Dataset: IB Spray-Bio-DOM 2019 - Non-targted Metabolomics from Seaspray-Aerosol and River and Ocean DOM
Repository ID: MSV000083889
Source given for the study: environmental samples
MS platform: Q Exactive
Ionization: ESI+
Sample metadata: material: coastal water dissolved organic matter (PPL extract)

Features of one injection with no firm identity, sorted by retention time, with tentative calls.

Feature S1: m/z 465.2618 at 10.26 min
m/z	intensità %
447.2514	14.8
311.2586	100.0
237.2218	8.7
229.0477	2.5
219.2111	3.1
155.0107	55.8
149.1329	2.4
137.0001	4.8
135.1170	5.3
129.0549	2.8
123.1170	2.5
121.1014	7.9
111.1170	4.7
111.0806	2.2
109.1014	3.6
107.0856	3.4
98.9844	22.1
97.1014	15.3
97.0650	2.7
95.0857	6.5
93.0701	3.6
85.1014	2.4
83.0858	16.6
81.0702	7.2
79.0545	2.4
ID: Tentative composition C22H42O8P+. Confidence 0.81.
Peak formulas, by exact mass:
- 81.0702: C6H9+
- 83.0858: C6H11+
- 95.0857: C7H11+
- 97.1014: C7H13+
- 98.9844: H4O4P+
- 111.1170: C8H15+
- 121.1014: C9H13+
- 135.1170: C10H15+
- 137.0001: C3H6O4P+
- 155.0107: C3H8O5P+
- 237.2218: C16H29O+
- 311.2586: C19H35O3+
- 447.2514: C22H40O7P+ loss of H2O

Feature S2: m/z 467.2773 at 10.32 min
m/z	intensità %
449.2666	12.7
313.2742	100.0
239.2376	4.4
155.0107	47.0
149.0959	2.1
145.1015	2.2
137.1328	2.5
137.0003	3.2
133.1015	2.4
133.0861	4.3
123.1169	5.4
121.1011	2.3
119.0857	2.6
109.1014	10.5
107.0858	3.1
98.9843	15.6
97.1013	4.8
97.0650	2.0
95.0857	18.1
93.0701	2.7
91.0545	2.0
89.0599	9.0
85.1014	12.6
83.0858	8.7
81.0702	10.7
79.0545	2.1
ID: Tentative composition C22H44O8P+. Class: Glycerophospholipids. Confidence 0.81.
Peak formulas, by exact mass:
- 81.0702: C6H9+
- 83.0858: C6H11+
- 85.1014: C6H13+
- 89.0599: C4H9O2+
- 95.0857: C7H11+
- 97.1013: C7H13+
- 98.9843: H4O4P+
- 109.1014: C8H13+
- 123.1169: C9H15+
- 133.0861: C6H13O3+
- 155.0107: C3H8O5P+
- 239.2376: C16H31O+
- 313.2742: C19H37O3+
- 449.2666: C22H42O7P+ loss of H2O

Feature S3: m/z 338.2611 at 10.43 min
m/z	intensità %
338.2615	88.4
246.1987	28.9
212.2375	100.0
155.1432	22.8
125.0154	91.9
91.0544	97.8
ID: Likely formula C21H37ClN ([M]+, ion C21H37ClN+). Confidence 0.80.
Peak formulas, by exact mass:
- 91.0544: C7H7+
- 125.0154: C7H6Cl+
- 212.2375: C14H30N+
- 246.1987: C14H29ClN+ loss of C7H8
- 338.2615: C21H37ClN+ precursor
Chance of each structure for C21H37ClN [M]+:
- 30% benzyl-(chloromethyl)-dodecyl-methylazanium, CCCCCCCCCCCC[N+](C)(CCl)Cc1ccccc1
- 30% [chloro(phenyl)methyl]-dodecyl-dimethylazanium, CCCCCCCCCCCC[N+](C)(C)C(Cl)c1ccccc1
- 40% none of these

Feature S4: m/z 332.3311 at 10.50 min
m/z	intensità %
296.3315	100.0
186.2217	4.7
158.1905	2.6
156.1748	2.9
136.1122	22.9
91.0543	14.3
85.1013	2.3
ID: Composition C23H42N+; not identified further. This scan alone may not settle the call.

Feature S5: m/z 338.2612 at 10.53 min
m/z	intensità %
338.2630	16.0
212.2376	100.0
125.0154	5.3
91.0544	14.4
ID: Likely formula C21H37ClN ([M]+, ion C21H37ClN+). Confidence 0.72.
Peak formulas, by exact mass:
- 91.0544: C7H7+
- 125.0154: C7H6Cl+
- 212.2376: C14H30N+
- 338.2630: C21H37ClN+ precursor
Chance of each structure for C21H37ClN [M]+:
- 24% [chloro(phenyl)methyl]-dodecyl-dimethylazanium, CCCCCCCCCCCC[N+](C)(C)C(Cl)c1ccccc1
- 20% benzyl-(chloromethyl)-dodecyl-methylazanium, CCCCCCCCCCCC[N+](C)(CCl)Cc1ccccc1
- 3% CCCCCCCCCCC(Cl)C[N+](C)(C)Cc1ccccc1 (in silico)
- 53% none of these

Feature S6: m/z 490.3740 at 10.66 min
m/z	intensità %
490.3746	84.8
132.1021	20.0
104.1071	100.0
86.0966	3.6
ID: [M+H]+ of C26H51NO7; probably LDGCC 16:0, CCCCCCCCCCCCCCCC(=O)OCC(O)COC(OCC[N+](C)(C)C)C(=O)[O-] or a near isomer. Confidence 0.84.
Peak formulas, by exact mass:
- 104.1071: C5H14NO+
- 132.1021: C6H14NO2+
- 490.3746: C26H52NO7+ precursor
Chance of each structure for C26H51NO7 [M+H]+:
- 84% LDGCC 16:0, CCCCCCCCCCCCCCCC(=O)OCC(O)COC(OCC[N+](C)(C)C)C(=O)[O-]
- 16% none of these

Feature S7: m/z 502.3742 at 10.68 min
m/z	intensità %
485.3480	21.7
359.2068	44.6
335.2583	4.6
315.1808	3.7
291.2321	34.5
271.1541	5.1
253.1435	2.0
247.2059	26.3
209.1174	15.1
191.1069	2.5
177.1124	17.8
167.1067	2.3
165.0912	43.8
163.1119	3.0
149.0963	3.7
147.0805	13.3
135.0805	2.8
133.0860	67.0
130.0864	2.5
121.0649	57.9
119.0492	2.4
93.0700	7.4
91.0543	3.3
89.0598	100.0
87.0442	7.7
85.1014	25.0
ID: Tentatively CCCCCCCCCc1ccc(OCCOCCOCCOCCOCCOCCO)cc1 or a related isomer (C27H48O7, [M+NH4]+). Confidence 0.51.
Peak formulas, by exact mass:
- 85.1014: C6H13+
- 87.0442: C4H7O2+
- 93.0700: C7H9+
- 121.0649: C8H9O+
- 147.0805: C10H11O+
- 165.0912: C10H13O2+
- 209.1174: C12H17O3+
- 247.2059: C17H27O+
- 271.1541: C14H23O5+
- 359.2068: C18H31O7+
- 485.3480: C27H49O7+ loss of NH3
Chance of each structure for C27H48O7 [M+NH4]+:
- 21% CCCCCCC(C)(C)c1ccc(OCCOCCOCCOCCOCCOCCO)cc1
- 14% CCCCCCCCCc1ccc(OCCOCCOCCOCCOCCOCCO)cc1
- 65% none of these

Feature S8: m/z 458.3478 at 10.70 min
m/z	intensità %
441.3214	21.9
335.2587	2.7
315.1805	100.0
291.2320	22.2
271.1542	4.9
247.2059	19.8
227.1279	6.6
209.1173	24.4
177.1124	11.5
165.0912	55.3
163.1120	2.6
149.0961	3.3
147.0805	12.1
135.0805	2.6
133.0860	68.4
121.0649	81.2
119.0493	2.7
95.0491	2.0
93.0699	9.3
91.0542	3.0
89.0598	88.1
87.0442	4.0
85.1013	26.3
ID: Tentatively CCCCCCCCCc1ccc(OCCOCCOCCOCCOCCO)cc1 or a related isomer (C25H44O6, [M+NH4]+). Class: Benzene and substituted derivatives. Confidence 0.51.
Peak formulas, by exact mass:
- 85.1013: C6H13+
- 93.0699: C7H9+
- 121.0649: C8H9O+
- 147.0805: C10H11O+
- 165.0912: C10H13O2+
- 209.1173: C12H17O3+
- 227.1279: C12H19O4+
- 247.2059: C17H27O+
- 271.1542: C14H23O5+
- 315.1805: C16H27O6+
- 441.3214: C25H45O6+ loss of NH3
Chance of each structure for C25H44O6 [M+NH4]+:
- 28% CCCCCCC(C)(C)c1ccc(OCCOCCOCCOCCOCCO)cc1
- 14% CCCCCCCCCc1ccc(OCCOCCOCCOCCOCCO)cc1
- 58% none of these

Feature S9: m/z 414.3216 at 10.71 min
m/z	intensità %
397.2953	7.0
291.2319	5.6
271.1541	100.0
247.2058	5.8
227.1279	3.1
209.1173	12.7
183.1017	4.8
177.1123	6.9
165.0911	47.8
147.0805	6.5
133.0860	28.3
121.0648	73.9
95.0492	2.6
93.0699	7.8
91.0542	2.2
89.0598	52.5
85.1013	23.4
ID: Likely formula C23H40O5 ([M+NH4]+, ion C23H44NO5+). Confidence 1.00.
Peak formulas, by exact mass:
- 85.1013: C6H13+
- 93.0699: C7H9+
- 121.0648: C8H9O+
- 147.0805: C10H11O+
- 165.0911: C10H13O2+
- 183.1017: C10H15O3+
- 209.1173: C12H17O3+
- 271.1541: C14H23O5+
- 397.2953: C23H41O5+ loss of NH3
Chance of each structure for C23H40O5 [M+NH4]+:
- 30% CCCCCCC(C)(C)c1ccc(OCCOCCOCCOCCO)cc1
- 70% none of these

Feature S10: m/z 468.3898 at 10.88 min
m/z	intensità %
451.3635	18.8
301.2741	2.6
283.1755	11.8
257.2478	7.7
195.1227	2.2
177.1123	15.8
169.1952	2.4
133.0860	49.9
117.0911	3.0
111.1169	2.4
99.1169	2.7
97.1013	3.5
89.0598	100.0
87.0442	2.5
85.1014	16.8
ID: Likely formula C24H50O7 ([M+NH4]+, ion C24H54NO7+). Class: Organooxygen compounds. Confidence 0.82.
Peak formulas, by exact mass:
- 85.1014: C6H13+
- 257.2478: C16H33O2+
- 283.1755: C12H27O7+
- 451.3635: C24H51O7+ loss of NH3
Chance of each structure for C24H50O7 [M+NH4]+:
- 38% Hexaethylene glycol monododecyl ether, CCCCCCCCCCCCOCCOCCOCCOCCOCCOCCO
- 5% CCCCCCCCCCC(C)OCCOCCOCCOCCOCCOCCO (in silico)
- 57% none of these

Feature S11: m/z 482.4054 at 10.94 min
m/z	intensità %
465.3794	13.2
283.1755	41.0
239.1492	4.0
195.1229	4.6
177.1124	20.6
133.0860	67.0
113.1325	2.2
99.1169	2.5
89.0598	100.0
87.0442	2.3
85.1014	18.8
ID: Likely formula C25H52O7 ([M+NH4]+, ion C25H56NO7+). Class: Organooxygen compounds. Confidence 0.87.
Peak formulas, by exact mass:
- 85.1014: C6H13+
- 195.1229: C8H19O5+
- 283.1755: C12H27O7+
- 465.3794: C25H53O7+ loss of NH3
Chance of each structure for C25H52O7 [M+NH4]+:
- 27% CCCCCCCCCCCCCOCCOCCOCCOCCOCCOCCO
- 8% CCCCCCCCCCCC(C)OCCOCCOCCOCCOCCOCCO (in silico)
- 65% none of these

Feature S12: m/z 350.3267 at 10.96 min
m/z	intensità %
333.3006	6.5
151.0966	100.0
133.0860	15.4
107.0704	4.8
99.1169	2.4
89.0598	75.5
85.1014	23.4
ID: Tentatively 2-[2-(2-tridecoxyethoxy)ethoxy]ethanol, CCCCCCCCCCCCCOCCOCCOCCO or a related isomer (C19H40O4, [M+NH4]+). Confidence 0.57.
Peak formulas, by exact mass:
- 85.1014: C6H13+
- 107.0704: C4H11O3+
- 151.0966: C6H15O4+
- 333.3006: C19H41O4+ loss of NH3
Chance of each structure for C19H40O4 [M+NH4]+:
- 57% 2-[2-(2-tridecoxyethoxy)ethoxy]ethanol, CCCCCCCCCCCCCOCCOCCOCCO
- 43% none of these

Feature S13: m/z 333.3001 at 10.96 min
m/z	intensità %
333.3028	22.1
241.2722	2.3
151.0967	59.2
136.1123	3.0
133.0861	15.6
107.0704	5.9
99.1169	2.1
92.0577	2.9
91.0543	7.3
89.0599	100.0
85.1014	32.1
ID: Tentatively 2-[2-(2-tridecoxyethoxy)ethoxy]ethanol, CCCCCCCCCCCCCOCCOCCOCCO or a related isomer (C19H40O4, [M+H]+). Confidence 0.62.
Peak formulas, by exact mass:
- 85.1014: C6H13+
- 91.0543: C7H7+
- 107.0704: C4H11O3+
- 151.0967: C6H15O4+
- 333.3028: C19H41O4+ precursor
Chance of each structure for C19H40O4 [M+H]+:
- 62% 2-[2-(2-tridecoxyethoxy)ethoxy]ethanol, CCCCCCCCCCCCCOCCOCCOCCO
- 4% 2-[2-[2-(11-methyldodecoxy)ethoxy]ethoxy]ethanol, CC(C)CCCCCCCCCCOCCOCCOCCO
- 34% none of these

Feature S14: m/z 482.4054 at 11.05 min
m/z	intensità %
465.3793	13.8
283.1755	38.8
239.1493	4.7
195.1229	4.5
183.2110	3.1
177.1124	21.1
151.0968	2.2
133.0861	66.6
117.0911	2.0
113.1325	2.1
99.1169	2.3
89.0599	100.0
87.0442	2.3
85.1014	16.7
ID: Likely formula C25H52O7 ([M+NH4]+, ion C25H56NO7+). Confidence 0.87.
Peak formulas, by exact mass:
- 85.1014: C6H13+
- 195.1229: C8H19O5+
- 239.1493: C10H23O6+
- 283.1755: C12H27O7+
- 465.3793: C25H53O7+ loss of NH3
Chance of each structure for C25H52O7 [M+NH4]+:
- 27% CCCCCCCCCCCCCOCCOCCOCCOCCOCCOCCO
- 8% CCCCCCCCCCCC(C)OCCOCCOCCOCCOCCOCCO (in silico)
- 65% none of these

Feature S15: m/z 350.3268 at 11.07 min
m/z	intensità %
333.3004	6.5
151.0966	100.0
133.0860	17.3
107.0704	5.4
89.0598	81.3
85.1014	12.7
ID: Tentatively 2-[2-(2-tridecoxyethoxy)ethoxy]ethanol, CCCCCCCCCCCCCOCCOCCOCCO or a related isomer (C19H40O4, [M+NH4]+). Confidence 0.56.
Peak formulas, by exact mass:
- 85.1014: C6H13+
- 107.0704: C4H11O3+
- 151.0966: C6H15O4+
- 333.3004: C19H41O4+ loss of NH3
Chance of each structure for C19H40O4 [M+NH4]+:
- 56% 2-[2-(2-tridecoxyethoxy)ethoxy]ethanol, CCCCCCCCCCCCCOCCOCCOCCO
- 7% 2-[2-[2-(11-methyldodecoxy)ethoxy]ethoxy]ethanol, CC(C)CCCCCCCCCCOCCOCCOCCO
- 37% none of these

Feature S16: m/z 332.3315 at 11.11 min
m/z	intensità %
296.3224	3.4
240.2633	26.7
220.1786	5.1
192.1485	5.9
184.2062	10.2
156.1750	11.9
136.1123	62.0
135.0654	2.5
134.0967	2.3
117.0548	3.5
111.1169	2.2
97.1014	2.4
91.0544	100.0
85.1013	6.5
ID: Tentative formulas, best first: C23H42N+ (67% of fragment height). Assuming C23H42N+: assigned ions: 184.2062 C12H26N+, 156.1750 C10H22N+, 136.1123 C9H14N+, 91.0544 C7H7+, 85.1013 C6H13+.
